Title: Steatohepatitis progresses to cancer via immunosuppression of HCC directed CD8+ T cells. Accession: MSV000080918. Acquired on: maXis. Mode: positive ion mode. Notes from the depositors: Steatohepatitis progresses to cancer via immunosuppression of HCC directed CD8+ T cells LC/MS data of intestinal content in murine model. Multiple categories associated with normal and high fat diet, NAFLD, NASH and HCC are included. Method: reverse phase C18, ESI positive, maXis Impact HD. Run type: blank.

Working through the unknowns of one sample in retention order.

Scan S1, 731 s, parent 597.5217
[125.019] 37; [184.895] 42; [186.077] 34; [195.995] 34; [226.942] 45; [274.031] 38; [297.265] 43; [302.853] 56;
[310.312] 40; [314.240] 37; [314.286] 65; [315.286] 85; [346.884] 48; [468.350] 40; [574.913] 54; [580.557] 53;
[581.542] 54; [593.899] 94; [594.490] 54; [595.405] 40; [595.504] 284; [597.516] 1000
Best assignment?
Composition C38H70NaO3+; not identified further. This ion alone may not settle the call.

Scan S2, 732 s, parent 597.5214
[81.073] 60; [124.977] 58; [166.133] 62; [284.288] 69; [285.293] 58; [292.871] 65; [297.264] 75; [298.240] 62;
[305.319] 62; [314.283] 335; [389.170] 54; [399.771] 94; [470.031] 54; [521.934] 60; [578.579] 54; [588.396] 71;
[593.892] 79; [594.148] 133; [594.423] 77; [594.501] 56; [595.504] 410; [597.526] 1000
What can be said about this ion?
Composition C38H70NaO3+; not identified further. This ion alone may not settle the call.

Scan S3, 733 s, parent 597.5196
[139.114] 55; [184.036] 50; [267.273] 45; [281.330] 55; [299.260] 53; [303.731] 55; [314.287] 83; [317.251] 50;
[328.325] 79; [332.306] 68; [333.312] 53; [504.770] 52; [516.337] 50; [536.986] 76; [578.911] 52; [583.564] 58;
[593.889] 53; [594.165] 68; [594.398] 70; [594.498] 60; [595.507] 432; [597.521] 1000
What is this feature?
Composition C38H70NaO3+; not identified further. This ion alone may not settle the call.

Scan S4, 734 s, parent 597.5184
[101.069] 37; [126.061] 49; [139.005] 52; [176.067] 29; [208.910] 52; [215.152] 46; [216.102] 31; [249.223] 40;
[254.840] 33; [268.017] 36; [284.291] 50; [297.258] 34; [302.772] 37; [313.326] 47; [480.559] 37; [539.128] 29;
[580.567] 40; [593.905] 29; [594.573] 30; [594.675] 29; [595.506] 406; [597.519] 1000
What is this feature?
Best ion formula, uncertain: C38H70NaO3+. This ion alone may not settle the call.

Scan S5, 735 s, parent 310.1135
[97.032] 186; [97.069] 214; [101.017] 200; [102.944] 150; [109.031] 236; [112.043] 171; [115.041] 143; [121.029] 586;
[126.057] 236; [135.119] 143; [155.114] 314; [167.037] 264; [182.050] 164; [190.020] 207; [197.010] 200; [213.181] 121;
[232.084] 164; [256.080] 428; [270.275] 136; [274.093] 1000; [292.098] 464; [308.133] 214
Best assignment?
Tentatively N-acetylneuraminate, CC(=O)NC1C(O)CC(O)(C(=O)O)OC1C(O)C(O)CO or a related isomer (C11H19NO9, [M+H]+). (p = 0.67).
Peak assignments: m/z 121.029 C7H5O2+; m/z 126.057 C6H8NO2+; m/z 135.119 C10H15+; m/z 190.020 C2H8NO9+; m/z 197.010 C8H5O6+; m/z 232.084 C9H14NO6+ (C2H6O3 lost); m/z 256.080 C11H14NO6+ (3 H2O lost); m/z 274.093 C11H16NO7+ (2 H2O lost)
Chance of each structure for C11H19NO9 [M+H]+: 44% N-acetylneuraminate, CC(=O)NC1C(O)CC(O)(C(=O)O)OC1C(O)C(O)CO; 14% CC(=O)NC(C(O)C(O)CO)C1OC(O)(C(=O)O)CC1O; 12% Aceneuramic acid, CC(=O)NC(C(O)CC(=O)C(=O)O)C(O)C(O)C(O)CO; 4% CC(=O)NC1C(O)CC2(OC1C(O)C(O)CO)OC2(O)O; 3% CC(=O)NC1C(O)CC(O)(C(=O)O)OC(C(O)CO)C1O; 23% other

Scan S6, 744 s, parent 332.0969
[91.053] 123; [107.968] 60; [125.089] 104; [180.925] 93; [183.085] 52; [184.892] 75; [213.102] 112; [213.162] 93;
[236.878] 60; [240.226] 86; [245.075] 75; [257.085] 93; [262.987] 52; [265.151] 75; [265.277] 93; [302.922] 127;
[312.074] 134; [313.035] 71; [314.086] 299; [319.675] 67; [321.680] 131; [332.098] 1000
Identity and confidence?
Best ion formula, uncertain: C11H19NNaO9+. This scan alone may not settle the call.

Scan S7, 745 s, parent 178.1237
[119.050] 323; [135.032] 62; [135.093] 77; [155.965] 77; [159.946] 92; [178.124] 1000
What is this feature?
Composition C11H16NO+; not identified further. This scan alone may not settle the call. (p = 0.93).
Peak assignments: m/z 119.050 C8H7O+ (C3H9N lost); m/z 178.124 precursor

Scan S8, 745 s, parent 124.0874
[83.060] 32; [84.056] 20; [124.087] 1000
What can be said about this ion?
Composition C6H10N3+; not identified further. This scan alone may not settle the call. (p = 0.94).
Peak assignments: m/z 83.060 C4H7N2+ (C2H3N lost); m/z 84.056 C3H6N3+ (C3H4 lost); m/z 124.087 precursor

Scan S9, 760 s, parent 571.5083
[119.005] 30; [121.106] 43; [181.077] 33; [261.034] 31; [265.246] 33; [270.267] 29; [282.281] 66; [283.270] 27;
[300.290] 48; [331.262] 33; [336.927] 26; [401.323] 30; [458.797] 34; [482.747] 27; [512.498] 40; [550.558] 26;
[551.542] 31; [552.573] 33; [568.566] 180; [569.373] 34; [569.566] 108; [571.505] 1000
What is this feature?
Best ion formula, uncertain: C36H68NaO3+. This ion alone may not settle the call.

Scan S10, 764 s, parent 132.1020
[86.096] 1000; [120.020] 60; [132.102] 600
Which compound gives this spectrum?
Tentatively Leucine, CC(C)CC(N)C(=O)O or a related isomer (C6H13NO2, [M+H]+). This scan alone may not settle the call. (p = 0.60).
Peak assignments: m/z 86.096 C5H12N+ (CH2O2 lost); m/z 132.102 precursor
Chance of each structure for C6H13NO2 [M+H]+: 60% Leucine, CC(C)CC(N)C(=O)O; 5% Isoleucine, CCC(C)C(N)C(=O)O; 35% other

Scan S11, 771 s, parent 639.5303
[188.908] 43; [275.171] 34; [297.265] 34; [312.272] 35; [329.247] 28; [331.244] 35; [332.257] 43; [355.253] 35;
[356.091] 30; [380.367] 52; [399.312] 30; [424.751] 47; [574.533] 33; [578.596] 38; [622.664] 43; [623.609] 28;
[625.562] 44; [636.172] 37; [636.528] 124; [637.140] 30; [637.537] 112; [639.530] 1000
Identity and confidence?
Best ion formula, uncertain: C40H72NaO4+. This ion alone may not settle the call.

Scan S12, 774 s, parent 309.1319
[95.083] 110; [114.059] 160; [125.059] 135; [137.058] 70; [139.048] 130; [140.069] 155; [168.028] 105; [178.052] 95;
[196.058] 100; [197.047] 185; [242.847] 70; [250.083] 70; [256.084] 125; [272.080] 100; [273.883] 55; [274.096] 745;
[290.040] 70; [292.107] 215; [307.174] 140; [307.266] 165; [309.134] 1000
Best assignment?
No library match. Candidate ion formulas, none certain: C15H18N4NaO2+ (score 0.09, explains 65%). Mass differences fit NH3 to 292.107, H2O + NH3 to 274.096.

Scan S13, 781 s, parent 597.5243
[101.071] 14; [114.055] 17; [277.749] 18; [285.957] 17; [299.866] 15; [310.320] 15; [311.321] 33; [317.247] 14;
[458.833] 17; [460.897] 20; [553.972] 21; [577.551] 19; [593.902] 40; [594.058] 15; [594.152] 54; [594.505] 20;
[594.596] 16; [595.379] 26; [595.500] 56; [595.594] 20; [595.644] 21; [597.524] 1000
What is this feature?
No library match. No formula scored well. Low-mass fragments fit 114.055 C5H8NO2+, 101.071 C4H9N2O+.

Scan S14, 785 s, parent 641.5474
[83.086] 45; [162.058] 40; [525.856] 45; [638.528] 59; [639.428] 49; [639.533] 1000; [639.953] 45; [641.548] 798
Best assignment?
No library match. Candidate ion formulas, none certain: C37H73N2O6+ (score 0.13, explains 70%).

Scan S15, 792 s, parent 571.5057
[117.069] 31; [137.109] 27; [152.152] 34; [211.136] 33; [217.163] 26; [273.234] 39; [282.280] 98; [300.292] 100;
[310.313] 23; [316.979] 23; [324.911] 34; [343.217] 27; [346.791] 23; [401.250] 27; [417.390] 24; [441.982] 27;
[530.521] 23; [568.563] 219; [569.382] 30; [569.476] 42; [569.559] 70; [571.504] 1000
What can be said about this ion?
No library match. No formula scored well. Low-mass fragments fit 137.109 C8H13N2+.

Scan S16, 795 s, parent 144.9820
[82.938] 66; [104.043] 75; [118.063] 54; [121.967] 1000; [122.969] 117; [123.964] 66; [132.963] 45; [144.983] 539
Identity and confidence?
Likely inorganic or metal-containing ion. (p = 0.80)

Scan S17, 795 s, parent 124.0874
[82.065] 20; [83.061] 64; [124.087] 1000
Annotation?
Composition C6H10N3+; not identified further. This scan alone may not settle the call. (p = 0.93).
Peak assignments: m/z 82.065 C5H8N+ (CH2N2 lost); m/z 83.061 C4H7N2+ (C2H3N lost); m/z 124.087 precursor

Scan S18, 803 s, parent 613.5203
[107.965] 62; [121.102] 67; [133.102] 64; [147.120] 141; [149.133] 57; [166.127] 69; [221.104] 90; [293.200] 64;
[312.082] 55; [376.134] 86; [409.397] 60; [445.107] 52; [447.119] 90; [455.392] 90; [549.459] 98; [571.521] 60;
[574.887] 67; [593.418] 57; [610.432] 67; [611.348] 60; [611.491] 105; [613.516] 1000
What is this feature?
Best ion formula, uncertain: C38H70NaO4+. This ion alone may not settle the call.

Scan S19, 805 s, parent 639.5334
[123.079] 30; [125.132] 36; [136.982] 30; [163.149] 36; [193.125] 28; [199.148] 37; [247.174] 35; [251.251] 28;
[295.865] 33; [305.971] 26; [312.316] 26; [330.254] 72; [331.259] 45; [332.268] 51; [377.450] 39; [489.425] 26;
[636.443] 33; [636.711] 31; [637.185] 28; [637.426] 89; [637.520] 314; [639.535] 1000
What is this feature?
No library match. No formula scored well. Low-mass fragments fit 163.149 C12H19+, 125.132 C9H17+.

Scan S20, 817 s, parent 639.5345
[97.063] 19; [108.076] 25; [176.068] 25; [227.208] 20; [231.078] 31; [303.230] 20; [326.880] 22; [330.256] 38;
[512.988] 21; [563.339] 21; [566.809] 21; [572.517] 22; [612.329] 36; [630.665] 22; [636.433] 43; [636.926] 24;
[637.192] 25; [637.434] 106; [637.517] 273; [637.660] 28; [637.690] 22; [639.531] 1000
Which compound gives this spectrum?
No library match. No formula scored well.

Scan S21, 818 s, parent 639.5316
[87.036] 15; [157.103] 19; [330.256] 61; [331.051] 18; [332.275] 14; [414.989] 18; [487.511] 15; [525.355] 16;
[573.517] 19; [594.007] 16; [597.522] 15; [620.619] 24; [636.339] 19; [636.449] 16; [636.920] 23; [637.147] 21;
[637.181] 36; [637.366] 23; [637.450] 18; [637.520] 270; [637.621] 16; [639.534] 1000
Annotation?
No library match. Candidate ion formulas, none certain: C42H71O4+ (score 0.08, explains 40%).

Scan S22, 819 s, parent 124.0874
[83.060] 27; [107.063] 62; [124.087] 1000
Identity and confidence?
Composition C6H10N3+; not identified further. This scan alone may not settle the call.
